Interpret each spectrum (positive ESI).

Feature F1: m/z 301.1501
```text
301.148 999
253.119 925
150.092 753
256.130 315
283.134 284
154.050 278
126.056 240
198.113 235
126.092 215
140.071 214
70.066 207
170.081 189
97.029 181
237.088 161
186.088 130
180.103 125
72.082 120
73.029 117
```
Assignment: Precursor loses CH3NO to 256.130. Low-mass fragments fit 154.050 C7H8NO3+, 140.071 C7H10NO2+, 126.092 C7H12NO+, 126.056 C6H8NO2+, 97.029 C5H5O2+, 73.029 C3H5O2+, 72.082 C4H10N+, 70.066 C4H8N+. Ranked ion formulas (unconfirmed): C12H21N4O5+ 0.19. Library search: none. RT = 198 s

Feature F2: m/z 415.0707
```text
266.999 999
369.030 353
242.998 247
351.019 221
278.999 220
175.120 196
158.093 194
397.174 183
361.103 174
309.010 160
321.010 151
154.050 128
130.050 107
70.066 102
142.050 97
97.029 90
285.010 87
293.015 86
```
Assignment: Precursor loses C2H6O to 369.030. Low-mass fragments fit 158.093 C6H12N3O2+, 154.050 C7H8NO3+, 142.050 C6H8NO3+, 130.050 C5H8NO3+, 97.029 C5H5O2+. Ranked ion formulas (unconfirmed): C18H15N4O6S+ 0.39. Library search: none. RT = 195 s

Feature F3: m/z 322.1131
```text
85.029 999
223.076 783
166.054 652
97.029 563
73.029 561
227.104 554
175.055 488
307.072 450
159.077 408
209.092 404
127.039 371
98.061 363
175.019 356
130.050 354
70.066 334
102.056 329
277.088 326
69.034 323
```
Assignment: Tentative composition C12H20NO9+. RT = 198 s

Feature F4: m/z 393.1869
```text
213.124 999 [C10H17N2O3+]
231.135 293 [C10H19N2O4+]
393.189 192 [C16H29N2O9+ precursor]
375.179 187 [C16H27N2O8+]
123.092 74 [C7H11N2+]
85.029 57 [C4H5O2+]
262.129 45 [C11H20NO6+]
```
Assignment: Likely formula C16H28N2O9 ([M+H]+, ion C16H29N2O9+). Confidence 0.84. RT = 195 s

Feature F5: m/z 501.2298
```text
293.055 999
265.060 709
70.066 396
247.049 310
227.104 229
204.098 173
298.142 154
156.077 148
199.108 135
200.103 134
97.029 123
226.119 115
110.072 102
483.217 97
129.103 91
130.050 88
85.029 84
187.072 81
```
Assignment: Low-mass fragments fit 130.050 C5H8NO3+, 129.103 C6H13N2O+, 110.072 C5H8N3+, 97.029 C5H5O2+, 85.029 C4H5O2+, 70.066 C4H8N+. No formula scored well. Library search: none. RT = 194 s

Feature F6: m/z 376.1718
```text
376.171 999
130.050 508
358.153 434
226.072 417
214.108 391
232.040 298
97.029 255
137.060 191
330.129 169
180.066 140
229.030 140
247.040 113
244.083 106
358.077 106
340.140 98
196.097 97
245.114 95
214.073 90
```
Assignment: Low-mass fragments fit 130.050 C5H8NO3+, 97.029 C5H5O2+. No formula scored well. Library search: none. RT = 197 s

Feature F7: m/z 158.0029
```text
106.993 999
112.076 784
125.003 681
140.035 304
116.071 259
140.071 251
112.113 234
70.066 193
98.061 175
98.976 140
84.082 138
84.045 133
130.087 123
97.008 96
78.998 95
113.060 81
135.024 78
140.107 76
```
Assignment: No formula scored well. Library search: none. RT = 194 s

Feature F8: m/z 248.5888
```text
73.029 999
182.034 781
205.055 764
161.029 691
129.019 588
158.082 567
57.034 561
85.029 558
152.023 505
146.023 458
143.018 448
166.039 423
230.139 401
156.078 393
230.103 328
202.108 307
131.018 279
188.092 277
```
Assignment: No formula scored well. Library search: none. RT = 197 s

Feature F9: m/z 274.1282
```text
130.050 999 [C5H8NO3+]
97.029 575 [C5H5O2+]
238.072 564
192.066 189 [C10H10NO3+]
142.050 185 [C6H8NO3+]
226.072 145 [C10H12NO5+]
256.082 138
84.045 110 [C4H6NO+]
109.029 79 [C6H5O2+]
127.039 63 [C6H7O3+]
164.071 57 [C9H10NO2+]
210.077 54 [C10H12NO4+]
114.055 49 [C5H8NO2+]
154.050 48 [C7H8NO3+]
```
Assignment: Tentative composition C12H20NO6+. Confidence 0.90. RT = 198 s

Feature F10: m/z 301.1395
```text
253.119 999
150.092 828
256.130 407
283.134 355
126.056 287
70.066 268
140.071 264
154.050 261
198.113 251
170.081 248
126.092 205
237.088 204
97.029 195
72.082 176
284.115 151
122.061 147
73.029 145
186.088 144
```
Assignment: Precursor loses NH3 to 284.115. Low-mass fragments fit 154.050 C7H8NO3+, 150.092 C9H12NO+, 140.071 C7H10NO2+, 126.092 C7H12NO+, 126.056 C6H8NO2+, 122.061 C7H8NO+, 97.029 C5H5O2+, 73.029 C3H5O2+, 72.082 C4H10N+, 70.066 C4H8N+. No formula scored well. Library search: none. RT = 199 s

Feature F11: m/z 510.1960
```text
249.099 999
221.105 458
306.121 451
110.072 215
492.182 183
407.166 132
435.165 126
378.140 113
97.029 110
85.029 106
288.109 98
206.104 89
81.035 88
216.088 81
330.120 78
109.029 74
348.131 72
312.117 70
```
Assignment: Low-mass fragments fit 110.072 C5H8N3+, 109.029 C6H5O2+, 97.029 C5H5O2+, 85.029 C4H5O2+. No formula scored well. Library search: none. RT = 195 s

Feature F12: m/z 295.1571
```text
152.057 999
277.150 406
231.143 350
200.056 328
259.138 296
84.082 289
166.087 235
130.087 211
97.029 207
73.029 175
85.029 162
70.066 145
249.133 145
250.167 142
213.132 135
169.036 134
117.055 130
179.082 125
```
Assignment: Precursor loses 2 H2O to 259.138, CH2O2 + H2O to 231.143. Low-mass fragments fit 117.055 C5H9O3+, 85.029 C4H5O2+, 84.082 C5H10N+, 73.029 C3H5O2+, 70.066 C4H8N+. No formula scored well. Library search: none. RT = 195 s

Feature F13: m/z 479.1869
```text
138.055 999 [C7H8NO2+]
126.056 663 [C6H8NO2+]
168.066 448 [C8H10NO3+]
186.077 424 [C8H12NO4+]
276.110 199 [C11H18NO7+]
144.067 158 [C6H10NO3+]
258.146 155
84.045 133 [C4H6NO+]
204.087 110 [C8H14NO5+]
395.229 100
221.128 65
97.029 60 [C5H5O2+]
130.050 59 [C5H8NO3+]
127.039 57 [C6H7O3+]
73.029 55 [C3H5O2+]
85.029 53 [C4H5O2+]
251.139 52
220.922 51
```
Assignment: [M+H-H2O]+ of C19H32N2O13; probably (NAG)(NAM)-None, CC(=O)NC1C(OC2C(CO)OC(O)C(NC(C)=O)C2OC(C)C(=O)O)OC(CO)C(O)C1O or a near isomer. Likely class: Organooxygen compounds. Confidence 0.78. RT = 194 s.
Possible structures (probability): (NAG)(NAM)-None, CC(=O)NC1C(OC2C(CO)OC(O)C(NC(C)=O)C2OC(C)C(=O)O)OC(CO)C(O)C1O as [M+H-H2O]+, p=23% | (NAG)(anNAM)-None, CC(=O)NC1C(OC2C3COC(O3)C(NC(C)=O)C2OC(C)C(=O)O)OC(CO)C(O)C1O as [M+H]+, p=7% | beta-MurNAc-(1->4)-GlcpNAc, CC(=O)NC1C(O)OC(CO)C(OC2OC(CO)C(O)C(OC(C)C(=O)O)C2NC(C)=O)C1O as [M+H-H2O]+, p=7% | CC(=O)NC1C(OC(=O)C(C)OC2C(O)C(CO)OC(O)C2NC(C)=O)OC(CO)C(O)C1O as [M+H-H2O]+, p=3% | not listed, p=60%

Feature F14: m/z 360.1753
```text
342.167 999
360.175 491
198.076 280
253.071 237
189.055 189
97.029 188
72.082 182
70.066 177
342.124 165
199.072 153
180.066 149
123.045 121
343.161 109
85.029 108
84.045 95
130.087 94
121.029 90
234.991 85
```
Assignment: Precursor loses H2O to 342.167. Ranked ion formulas (unconfirmed): C15H26N3O7+ 0.75. If right, neutral C15H25N3O7, [M+H]+. Assuming C15H26N3O7+: assigned ions: 342.167 C15H24N3O6+, 253.071 C12H13O6+, 199.072 C8H11N2O4+, 198.076 C9H12NO4+, 189.055 C11H9O3+, 180.066 C9H10NO3+, 130.087 C6H12NO2+, 123.045 C7H7O2+, 121.029 C7H5O2+, 97.029 C5H5O2+, 85.029 C4H5O2+, 84.045 C4H6NO+, 72.082 C4H10N+, 70.066 C4H8N+. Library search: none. RT = 194 s

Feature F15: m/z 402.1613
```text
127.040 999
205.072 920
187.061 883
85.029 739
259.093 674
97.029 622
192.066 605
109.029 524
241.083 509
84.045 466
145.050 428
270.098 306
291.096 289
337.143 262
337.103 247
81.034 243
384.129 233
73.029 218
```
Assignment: Low-mass fragments fit 145.050 C6H9O4+, 127.040 C6H7O3+, 109.029 C6H5O2+, 97.029 C5H5O2+, 85.029 C4H5O2+, 84.045 C4H6NO+, 81.034 C5H5O+, 73.029 C3H5O2+. No formula scored well. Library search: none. RT = 195 s

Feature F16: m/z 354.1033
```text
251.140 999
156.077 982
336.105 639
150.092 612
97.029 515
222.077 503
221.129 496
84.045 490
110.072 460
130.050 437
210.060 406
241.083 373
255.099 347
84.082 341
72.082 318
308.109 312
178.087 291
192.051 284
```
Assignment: Precursor loses C6H10O5 to 192.051. Low-mass fragments fit 156.077 C6H10N3O2+, 150.092 C9H12NO+, 130.050 C5H8NO3+, 110.072 C5H8N3+, 97.029 C5H5O2+, 84.082 C5H10N+. No formula scored well. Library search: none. RT = 194 s

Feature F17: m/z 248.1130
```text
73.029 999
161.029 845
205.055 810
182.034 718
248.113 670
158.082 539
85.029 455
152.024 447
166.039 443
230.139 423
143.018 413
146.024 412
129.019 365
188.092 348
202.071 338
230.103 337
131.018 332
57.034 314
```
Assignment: [M+H]+ of C10H17NO6; a weak lead is Linamarin, CC(C)(C#N)OC1OC(CO)C(O)C(O)C1O or something close to it. RT = 198 s

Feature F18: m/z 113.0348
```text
113.035 999 [C4H5N2O2+ precursor]
70.030 285 [C3H4NO+]
96.009 158 [C4H2NO2+]
95.025 23 [C4H3N2O+]
```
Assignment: [M+H]+ of C4H4N2O2; probably Uracil, O=c1cc[nH]c(=O)[nH]1 or a near isomer. Likely class: Diazines. Confidence 0.80. RT = 198 s.
Possible structures for C4H4N2O2 [M+H]+ (probability): Uracil, O=c1cc[nH]c(=O)[nH]1, p=40% | not listed, p=60%

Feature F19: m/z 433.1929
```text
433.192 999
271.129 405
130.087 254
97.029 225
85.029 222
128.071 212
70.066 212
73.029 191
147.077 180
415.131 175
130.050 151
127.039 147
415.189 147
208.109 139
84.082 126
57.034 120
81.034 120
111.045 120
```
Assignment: Low-mass fragments fit 147.077 C5H11N2O3+, 130.087 C6H12NO2+, 130.050 C5H8NO3+, 128.071 C6H10NO2+, 127.039 C6H7O3+, 111.045 C6H7O2+, 97.029 C5H5O2+, 85.029 C4H5O2+, 84.082 C5H10N+, 81.034 C5H5O+, 73.029 C3H5O2+, 70.066 C4H8N+. Ranked ion formulas (unconfirmed): C17H29N4O9+ 0.24. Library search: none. RT = 197 s

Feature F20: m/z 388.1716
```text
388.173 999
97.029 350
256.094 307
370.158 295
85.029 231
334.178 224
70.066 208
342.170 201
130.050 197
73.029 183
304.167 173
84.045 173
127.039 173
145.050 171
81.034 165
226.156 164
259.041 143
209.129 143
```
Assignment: Low-mass fragments fit 130.050 C5H8NO3+, 127.039 C6H7O3+, 97.029 C5H5O2+, 85.029 C4H5O2+, 84.045 C4H6NO+, 81.034 C5H5O+, 73.029 C3H5O2+, 70.066 C4H8N+. No formula scored well. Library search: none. RT = 198 s

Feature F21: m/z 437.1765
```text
305.136 999 [C12H21N2O7+]
73.029 168 [C3H5O2+]
287.125 134 [C12H19N2O6+]
227.103 92 [C10H15N2O4+]
275.125 73 [C11H19N2O6+]
130.050 72 [C5H8NO3+]
57.034 59 [C3H5O+]
205.055 57
239.076 54
269.114 48 [C12H17N2O5+]
97.029 42 [C5H5O2+]
```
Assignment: Likely formula C17H28N2O11 ([M+H]+, ion C17H29N2O11+). Confidence 0.71. RT = 193 s

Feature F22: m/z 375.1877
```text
129.103 999 [C6H13N2O+]
70.066 529 [C4H8N+]
357.131 464
84.082 428 [C5H10N+]
130.050 269 [C5H8NO3+]
214.108 269 [C10H16NO4+]
232.041 243
130.087 218 [C6H12NO2+]
97.029 198 [C5H5O2+]
200.112 173
213.124 173 [C10H17N2O3+]
358.153 149
86.097 149 [C5H12N+]
226.072 144 [C10H12NO5+]
71.069 140
199.108 130 [C9H15N2O3+]
128.071 125 [C6H10NO2+]
147.077 124 [C5H11N2O3+]
```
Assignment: Tentative composition C15H27N4O7+. This spectrum alone may not be enough to confirm it. Confidence 0.60. RT = 195 s

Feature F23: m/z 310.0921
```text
310.093 999 [C14H16NO7+ precursor]
84.082 231 [C5H10N+]
96.045 181 [C5H6NO+]
292.086 147
265.059 127 [C12H11NO6+•]
136.076 122 [C8H10NO+]
147.077 120
73.029 94 [C3H5O2+]
183.042 93
205.055 86
85.029 77 [C4H5O2+]
130.050 74 [C5H8NO3+]
70.066 70 [C4H8N+]
81.034 70 [C5H5O+]
151.039 69 [C8H7O3+]
97.029 58 [C5H5O2+]
86.097 56
292.125 55
```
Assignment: Tentative composition C14H16NO7+. Confidence 0.82. RT = 199 s

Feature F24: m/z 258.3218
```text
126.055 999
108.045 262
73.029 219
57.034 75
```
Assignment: No formula scored well. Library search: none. RT = 200 s

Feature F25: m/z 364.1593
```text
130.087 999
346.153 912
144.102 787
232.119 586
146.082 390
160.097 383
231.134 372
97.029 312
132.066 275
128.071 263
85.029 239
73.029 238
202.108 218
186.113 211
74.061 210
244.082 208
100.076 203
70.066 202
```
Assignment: Precursor loses C5H8O4 to 232.119, C6H10O5 to 202.108. Low-mass fragments fit 160.097 C7H14NO3+, 146.082 C6H12NO3+, 144.102 C7H14NO2+, 132.066 C5H10NO3+, 130.087 C6H12NO2+, 128.071 C6H10NO2+, 100.076 C5H10NO+, 97.029 C5H5O2+, 85.029 C4H5O2+, 74.061 C3H8NO+, 73.029 C3H5O2+, 70.066 C4H8N+. No formula scored well. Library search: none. RT = 196 s

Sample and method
Source given for the study: cereal vinegar sediment (food)
Mass spectrometer: Q Exactive HF-X
This injection: method: positive mode, HSS T3, Q Exactive HF-X; extract: 80% methanol; material: cereal vinegar sediment
Project: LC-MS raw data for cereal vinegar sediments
Tags: cereal vinegar sediment, LC-MS
Accession: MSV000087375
